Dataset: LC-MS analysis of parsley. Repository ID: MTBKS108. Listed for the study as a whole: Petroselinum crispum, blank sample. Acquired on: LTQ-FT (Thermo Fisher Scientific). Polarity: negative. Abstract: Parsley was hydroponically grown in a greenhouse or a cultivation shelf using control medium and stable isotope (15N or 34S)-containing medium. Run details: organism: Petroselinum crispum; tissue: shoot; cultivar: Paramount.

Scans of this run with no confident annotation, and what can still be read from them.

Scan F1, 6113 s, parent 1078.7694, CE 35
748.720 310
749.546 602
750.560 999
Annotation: Tentatively the lipid PS 53:5 (C59H106NO10P, [M+CH3COO]-). Confidence 0.57.
Annotated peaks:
- 750.560: C44H79O7P-•
- 748.720: C48H94NO4-

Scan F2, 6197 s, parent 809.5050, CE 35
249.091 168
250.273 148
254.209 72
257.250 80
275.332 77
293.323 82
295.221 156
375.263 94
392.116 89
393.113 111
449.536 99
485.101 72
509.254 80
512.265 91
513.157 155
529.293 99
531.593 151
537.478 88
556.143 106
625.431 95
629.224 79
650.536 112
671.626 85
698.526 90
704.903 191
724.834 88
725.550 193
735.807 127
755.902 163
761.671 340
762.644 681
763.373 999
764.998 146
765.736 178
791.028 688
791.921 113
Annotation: Tentative composition C44H73O13-. Much of the strong signal is not assigned to this ion.

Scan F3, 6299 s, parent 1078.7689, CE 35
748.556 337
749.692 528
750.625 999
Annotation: Tentatively the lipid PS 53:5 (C59H106NO10P, [M+CH3COO]-). Confidence 0.56.
Annotated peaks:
- 750.625: C45H84NO7-
